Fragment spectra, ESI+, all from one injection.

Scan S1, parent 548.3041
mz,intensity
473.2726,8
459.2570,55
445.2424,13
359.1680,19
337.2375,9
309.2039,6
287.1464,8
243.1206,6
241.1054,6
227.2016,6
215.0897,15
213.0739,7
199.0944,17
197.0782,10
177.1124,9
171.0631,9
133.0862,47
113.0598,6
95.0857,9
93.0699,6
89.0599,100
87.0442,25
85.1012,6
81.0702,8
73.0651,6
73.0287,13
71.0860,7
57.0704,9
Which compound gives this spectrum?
Tentative composition C24H47NNaO11+. This ion alone may not settle the call. Retention time: 6.2 min.

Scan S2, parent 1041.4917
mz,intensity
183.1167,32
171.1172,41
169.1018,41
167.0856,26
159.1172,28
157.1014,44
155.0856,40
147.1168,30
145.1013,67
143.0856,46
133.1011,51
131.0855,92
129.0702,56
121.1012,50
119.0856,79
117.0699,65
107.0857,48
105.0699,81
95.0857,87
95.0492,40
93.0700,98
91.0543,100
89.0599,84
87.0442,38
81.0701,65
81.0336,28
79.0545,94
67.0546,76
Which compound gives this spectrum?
By mass alone: 93.0700 C7H9+, 91.0543 C7H7+, 79.0545 C6H7+. Possible markers: 91.0543 (benzyl or tropylium). Retention time: 7.0 min.

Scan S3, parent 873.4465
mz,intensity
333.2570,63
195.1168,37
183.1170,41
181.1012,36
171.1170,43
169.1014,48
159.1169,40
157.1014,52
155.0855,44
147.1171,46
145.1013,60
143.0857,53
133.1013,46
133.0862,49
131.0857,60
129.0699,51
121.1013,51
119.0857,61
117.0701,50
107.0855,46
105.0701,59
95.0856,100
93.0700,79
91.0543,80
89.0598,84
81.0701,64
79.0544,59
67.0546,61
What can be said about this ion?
By mass alone: 95.0856 C7H11+, 91.0543 C7H7+, 89.0598 C4H9O2+. Possible markers: 91.0543 (benzyl or tropylium), 89.0598 (polyethylene glycol unit). Retention time: 6.9 min.

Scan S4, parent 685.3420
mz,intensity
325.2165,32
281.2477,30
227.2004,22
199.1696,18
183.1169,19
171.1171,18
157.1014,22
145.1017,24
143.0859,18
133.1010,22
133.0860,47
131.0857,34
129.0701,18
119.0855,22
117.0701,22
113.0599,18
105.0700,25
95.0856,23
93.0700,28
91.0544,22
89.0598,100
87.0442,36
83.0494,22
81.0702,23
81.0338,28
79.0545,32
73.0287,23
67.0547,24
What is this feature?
Tentative composition C34H53O14+. Retention time: 6.2 min.

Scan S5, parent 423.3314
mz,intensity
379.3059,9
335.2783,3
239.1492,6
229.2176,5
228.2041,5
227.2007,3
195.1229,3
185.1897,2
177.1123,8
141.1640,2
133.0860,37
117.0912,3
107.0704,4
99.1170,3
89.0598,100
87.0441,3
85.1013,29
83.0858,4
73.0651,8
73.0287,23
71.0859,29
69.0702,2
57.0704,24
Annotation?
[M+H]+ of C22H46O7; a weak lead is CCCCCCCCCCOCCOCCOCCOCCOCCOCCO or something close to it. Retention time: 7.0 min.
Chance of each structure for C22H46O7 [M+H]+: CCCCCCCCCCOCCOCCOCCOCCOCCOCCO (58%); other (42%)

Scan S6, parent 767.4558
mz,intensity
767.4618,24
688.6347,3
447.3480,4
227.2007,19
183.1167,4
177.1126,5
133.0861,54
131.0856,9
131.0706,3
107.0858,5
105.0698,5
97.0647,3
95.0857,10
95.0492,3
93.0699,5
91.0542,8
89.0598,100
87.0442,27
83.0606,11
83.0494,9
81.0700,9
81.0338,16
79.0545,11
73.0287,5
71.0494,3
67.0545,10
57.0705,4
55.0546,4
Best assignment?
[M+K]+ of C36H72O14; a weak lead is CCCCCCCCCCCC(=O)OCCOCCOCCOCCOCCOCCOCCOCCOCCOCCOCCOCCO or something close to it. Class: Fatty Acyls. This ion alone may not settle the call. Retention time: 6.7 min.

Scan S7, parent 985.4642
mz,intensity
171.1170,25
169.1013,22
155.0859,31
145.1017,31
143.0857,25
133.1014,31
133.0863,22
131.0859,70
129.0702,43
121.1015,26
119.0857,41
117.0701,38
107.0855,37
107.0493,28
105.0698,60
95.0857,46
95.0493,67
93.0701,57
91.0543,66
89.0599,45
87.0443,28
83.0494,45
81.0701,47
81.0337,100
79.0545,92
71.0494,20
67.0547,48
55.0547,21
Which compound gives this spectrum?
By mass alone: 95.0493 C6H7O+, 81.0337 C5H5O+, 79.0545 C6H7+. Retention time: 6.2 min.

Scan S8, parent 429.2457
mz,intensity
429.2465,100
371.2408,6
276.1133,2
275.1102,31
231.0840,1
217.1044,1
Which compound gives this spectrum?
[M+Na]+ of C20H38O8, probably CCCCCCCCCC(=O)OCCOCCOCCOCCOCC(=O)O. Retention time: 6.1 min.
Chance of each structure for C20H38O8 [M+Na]+: CCCCCCCCCC(=O)OCCOCCOCCOCCOCC(=O)O (72%); other (28%)

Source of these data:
Mass spectrometer: Q Exactive
This injection: run type: blank; method: C18 RP-UHPLC Q Exactive positive
Study: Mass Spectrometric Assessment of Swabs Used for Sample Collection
Keywords: Swab, metabolomics, GNPS, feces
Accession: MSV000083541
